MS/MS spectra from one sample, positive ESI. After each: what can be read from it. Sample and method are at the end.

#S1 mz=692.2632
above 30% of base peak | 204.087 [C8H14NO5+]	186.076 [C8H12NO4+]	126.055 [C6H8NO2+]
10-30% | 205.090	144.066 [C6H10NO3+]	138.055 [C7H8NO2+]
below 10% | 366.140 [C14H24NO10+]	168.066 [C8H10NO3+]	84.045 [C4H6NO+]	60.045 [C2H6NO+]
Annotation: Tentatively alpha-Galp-(1->4)-[alpha-Fucp-(1->2)]-Galp-(1->4)-GlcpNAc, CC(=O)NC1C(O)OC(CO)C(OC2OC(CO)C(OC3OC(CO)C(O)C(O)C3O)C(O)C2OC2OC(C)C(O)C(O)C2O)C1O or a related isomer (C26H45NO20, [M+H]+). Confidence 0.52. Retention time: 0.3 min.

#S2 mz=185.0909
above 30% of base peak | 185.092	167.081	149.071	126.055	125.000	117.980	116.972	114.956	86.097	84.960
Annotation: Losses from the precursor: H2O to 167.081. Low-mass fragments fit 167.081 C8H11N2O2+, 126.055 C6H8NO2+, 86.097 C5H12N+. Retention time: 1.2 min.

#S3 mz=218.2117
above 30% of base peak | 218.212 [precursor]
10-30% | 88.076 [C4H10NO+]
below 10% | 200.201 [C12H26NO+]	106.086 [C4H12NO2+]	102.091 [C5H12NO+]	82.945	71.086 [C5H11+]	71.049 [C4H7O+]	70.065 [C4H8N+]	57.070 [C4H9+]
Annotation: Tentatively 2-[2-hydroxyethyl(octyl)amino]ethanol, CCCCCCCCN(CCO)CCO (C12H27NO2, [M+H]+). Confidence 0.55. Retention time: 2.8 min.
Ranked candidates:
- 0.55 2-[2-hydroxyethyl(octyl)amino]ethanol, CCCCCCCCN(CCO)CCO as [M+H]+
- 0.07 Dodecanoic acid, CCCCCCCCCCCC(=O)O as [M+NH4]+
- 0.38 something else

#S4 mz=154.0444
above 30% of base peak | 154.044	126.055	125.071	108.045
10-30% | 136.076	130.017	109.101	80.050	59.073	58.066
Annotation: Low-mass fragments fit 80.050 C5H6N+. Retention time: 3.3 min.

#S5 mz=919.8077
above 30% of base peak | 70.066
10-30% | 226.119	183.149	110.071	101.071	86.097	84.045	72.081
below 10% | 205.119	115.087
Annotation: Low-mass fragments fit 115.087 C5H11N2O+, 110.071 C5H8N3+, 101.071 C4H9N2O+, 86.097 C5H12N+, 84.045 C4H6NO+, 72.081 C4H10N+, 70.066 C4H8N+. Often a marker: 86.097 (leucine or isoleucine immonium), 84.045 (glutamate or glutamine fragment), 70.066 (proline immonium); isomers are possible. Retention time: 4.6 min.

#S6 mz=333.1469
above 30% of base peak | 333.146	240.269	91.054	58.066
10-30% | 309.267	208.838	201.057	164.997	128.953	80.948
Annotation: Composition C20H22NaO3+; not identified further. This ion alone may not settle the call. Retention time: 5.4 min.

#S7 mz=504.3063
above 30% of base peak | 461.264 [C21H43NaO7P+]	443.252	341.305 [C21H41O3+]	195.003 [C3H9NaO6P+]	120.966
10-30% | 462.267	342.308	176.992 [C3H7NaO5P+]	145.998 [C2H6NNaO3P+]	90.977
Annotation: A weak lead: LPE 18:0, C23H48NO7P, [M+Na]+. Confidence 0.62. Retention time: 5.5 min.

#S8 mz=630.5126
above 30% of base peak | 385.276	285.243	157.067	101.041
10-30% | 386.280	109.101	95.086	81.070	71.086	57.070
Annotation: Low-mass fragments fit 109.101 C8H13+, 95.086 C7H11+, 81.070 C6H9+, 71.086 C5H11+. Retention time: 5.7 min.

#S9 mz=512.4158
above 30% of base peak | 327.202 [C14H31O8+]	133.086 [C6H13O3+]	89.060 [C4H9O2+]
10-30% | 177.112 [C8H17O4+]
below 10% | 467.416	371.243	347.243	222.122	155.940	113.066
Annotation: Tentatively Dodecylheptaglycol, CCCCCCCCCCCCOCCOCCOCCOCCOCCOCCOCCO or a related isomer (C26H54O8, [M+NH4]+). This scan alone may not settle the call. Confidence 0.58. Retention time: 5.8 min.
Ranked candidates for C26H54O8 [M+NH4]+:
- 0.58 Dodecylheptaglycol, CCCCCCCCCCCCOCCOCCOCCOCCOCCOCCOCCO
- 0.42 something else

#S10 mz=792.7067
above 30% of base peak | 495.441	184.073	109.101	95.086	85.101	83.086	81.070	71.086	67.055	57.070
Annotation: Low-mass fragments fit 109.101 C8H13+, 95.086 C7H11+, 85.101 C6H13+, 83.086 C6H11+, 81.070 C6H9+, 71.086 C5H11+, 67.055 C5H7+. Retention time: 6.9 min.

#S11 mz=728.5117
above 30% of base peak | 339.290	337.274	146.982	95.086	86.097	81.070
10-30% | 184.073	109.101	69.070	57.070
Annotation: Low-mass fragments fit 109.101 C8H13+, 95.086 C7H11+, 86.097 C5H12N+, 81.070 C6H9+, 69.070 C5H9+. Retention time: 7.0 min.

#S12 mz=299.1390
above 30% of base peak | 299.139 [precursor]
10-30% | 271.145 [C16H19N2O2+]	240.125 [C15H16N2O+•]	89.060	60.045 [C2H6NO+]
below 10% | 272.021	255.113 [C15H15N2O2+]	219.214	87.044 [C4H7O2+]	76.060
Annotation: Ion formula probably C17H19N2O3+. Confidence 0.55. Retention time: 7.2 min.

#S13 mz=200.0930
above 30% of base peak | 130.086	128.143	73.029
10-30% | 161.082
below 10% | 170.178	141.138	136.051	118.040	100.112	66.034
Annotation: Ion formula probably C10H10N5+. This spectrum alone may not be enough to confirm it. Some main peaks are unassigned, so the spectrum may be mixed. Retention time: 8.1 min.

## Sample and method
Organism: Homo sapiens
Mass spectrometer: Q Exactive
Material: human milk
